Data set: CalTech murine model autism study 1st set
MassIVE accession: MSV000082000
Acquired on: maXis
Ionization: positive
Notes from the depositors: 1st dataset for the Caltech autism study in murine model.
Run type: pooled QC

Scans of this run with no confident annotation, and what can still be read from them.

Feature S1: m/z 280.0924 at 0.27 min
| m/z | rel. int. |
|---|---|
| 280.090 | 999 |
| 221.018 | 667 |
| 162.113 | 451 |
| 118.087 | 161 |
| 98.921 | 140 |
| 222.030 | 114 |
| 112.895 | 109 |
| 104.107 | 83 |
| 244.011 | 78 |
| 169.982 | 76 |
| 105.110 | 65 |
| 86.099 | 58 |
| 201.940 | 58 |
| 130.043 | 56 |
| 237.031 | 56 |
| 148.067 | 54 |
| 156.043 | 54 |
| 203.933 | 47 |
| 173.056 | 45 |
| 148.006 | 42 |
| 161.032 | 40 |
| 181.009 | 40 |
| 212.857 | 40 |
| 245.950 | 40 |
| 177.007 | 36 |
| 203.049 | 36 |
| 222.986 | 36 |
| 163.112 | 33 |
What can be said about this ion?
[M+Na]+ of C8H20NO6P; best candidate, uncertain: Glycero-3-phosphocholine, C[N+](C)(C)CCOP(=O)([O-])OCC(O)CO. (p = 0.56).
Candidates for C8H20NO6P [M+Na]+, with the chance of each: Glycero-3-phosphocholine, C[N+](C)(C)CCOP(=O)([O-])OCC(O)CO (56%); beta-glycerylphosphocholine, C[N+](C)(C)CCOP(=O)([O-])OC(CO)CO (6%); none of these (38%)
Peaks: 104.107 C5H14NO+; 118.087 C5H12NO2+; 161.032 C4H11NaO3P+; 162.113 C7H16NO3+; 173.056 C4H14O5P+; 221.018 C5H11NaO6P+ (C3H9N lost); 280.090 C8H20NNaO6P+ (precursor)

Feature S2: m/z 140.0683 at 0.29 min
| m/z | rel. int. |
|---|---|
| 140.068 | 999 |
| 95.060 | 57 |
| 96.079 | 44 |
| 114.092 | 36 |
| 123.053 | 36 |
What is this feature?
The ion is C5H11NNaO2+. Another ion of the same compound would help confirm this.

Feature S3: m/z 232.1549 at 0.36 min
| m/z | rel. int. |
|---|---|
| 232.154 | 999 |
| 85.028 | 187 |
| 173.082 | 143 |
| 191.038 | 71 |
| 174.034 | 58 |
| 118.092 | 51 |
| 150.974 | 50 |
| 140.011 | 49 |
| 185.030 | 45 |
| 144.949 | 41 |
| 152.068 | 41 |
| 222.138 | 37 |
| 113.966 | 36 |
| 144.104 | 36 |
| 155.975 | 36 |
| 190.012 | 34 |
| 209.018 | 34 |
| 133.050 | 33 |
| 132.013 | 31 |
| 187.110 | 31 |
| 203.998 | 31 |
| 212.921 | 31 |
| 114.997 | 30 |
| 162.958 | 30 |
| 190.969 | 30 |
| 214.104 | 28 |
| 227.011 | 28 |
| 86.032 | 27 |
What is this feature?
Best ion formula, uncertain: C11H22NO4+.

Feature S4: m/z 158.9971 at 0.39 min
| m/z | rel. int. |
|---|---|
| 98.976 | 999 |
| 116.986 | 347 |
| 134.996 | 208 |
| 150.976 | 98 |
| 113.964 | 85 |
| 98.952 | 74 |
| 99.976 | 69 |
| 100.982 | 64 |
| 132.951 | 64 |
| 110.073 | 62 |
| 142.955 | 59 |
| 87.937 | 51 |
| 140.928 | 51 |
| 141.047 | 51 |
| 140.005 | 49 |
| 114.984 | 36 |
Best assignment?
Reads as inorganic or metal-containing ion. (p = 0.80)

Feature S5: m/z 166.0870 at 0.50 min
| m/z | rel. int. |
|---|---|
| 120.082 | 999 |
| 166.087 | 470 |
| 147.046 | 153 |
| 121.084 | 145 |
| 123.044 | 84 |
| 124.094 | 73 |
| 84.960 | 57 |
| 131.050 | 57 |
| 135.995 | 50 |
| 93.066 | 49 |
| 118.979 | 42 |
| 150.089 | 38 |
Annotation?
Best ion formula, uncertain: C9H12NO2+.

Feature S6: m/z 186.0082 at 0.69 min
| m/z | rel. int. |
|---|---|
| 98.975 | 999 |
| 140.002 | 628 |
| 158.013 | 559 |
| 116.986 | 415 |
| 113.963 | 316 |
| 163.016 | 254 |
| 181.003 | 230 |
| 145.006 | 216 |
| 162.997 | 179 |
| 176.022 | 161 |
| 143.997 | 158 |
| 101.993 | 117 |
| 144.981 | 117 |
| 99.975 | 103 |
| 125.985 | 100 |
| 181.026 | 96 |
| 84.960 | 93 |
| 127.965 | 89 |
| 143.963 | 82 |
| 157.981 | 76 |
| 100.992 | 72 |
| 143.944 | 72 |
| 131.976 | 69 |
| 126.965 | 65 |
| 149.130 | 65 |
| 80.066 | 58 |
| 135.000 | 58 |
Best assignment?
Probably not a sample metabolite as such: calcium adduct ion, CaC6H7N2ONa+. (p = 0.91)

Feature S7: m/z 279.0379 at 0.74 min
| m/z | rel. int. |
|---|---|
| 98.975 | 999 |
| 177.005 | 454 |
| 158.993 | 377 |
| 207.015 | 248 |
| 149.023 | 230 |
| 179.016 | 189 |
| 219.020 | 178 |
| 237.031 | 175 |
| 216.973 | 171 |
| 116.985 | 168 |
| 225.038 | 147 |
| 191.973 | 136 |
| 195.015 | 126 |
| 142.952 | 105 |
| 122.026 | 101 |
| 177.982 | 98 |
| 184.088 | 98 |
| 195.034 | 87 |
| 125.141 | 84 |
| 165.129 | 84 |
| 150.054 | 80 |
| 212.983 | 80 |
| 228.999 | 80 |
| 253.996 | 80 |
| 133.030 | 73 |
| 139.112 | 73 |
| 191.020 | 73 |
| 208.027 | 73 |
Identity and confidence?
Losses from the precursor: C6H10O5 to 116.985, C6H12O6 to 98.975. Formula: undetermined. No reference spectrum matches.

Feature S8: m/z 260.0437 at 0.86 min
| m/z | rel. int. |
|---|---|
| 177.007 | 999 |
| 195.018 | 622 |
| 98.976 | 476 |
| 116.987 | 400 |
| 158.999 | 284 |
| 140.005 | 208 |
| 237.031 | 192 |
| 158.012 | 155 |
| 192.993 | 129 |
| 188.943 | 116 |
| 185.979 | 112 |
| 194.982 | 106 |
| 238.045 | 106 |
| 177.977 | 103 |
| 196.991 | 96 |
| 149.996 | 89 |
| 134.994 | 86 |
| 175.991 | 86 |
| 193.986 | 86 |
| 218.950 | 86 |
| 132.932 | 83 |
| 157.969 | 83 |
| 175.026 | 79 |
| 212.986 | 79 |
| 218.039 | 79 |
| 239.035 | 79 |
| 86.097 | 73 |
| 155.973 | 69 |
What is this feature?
Probably not a sample metabolite as such: calcium adduct ion, CaC8H14NO6+. (p = 0.95)
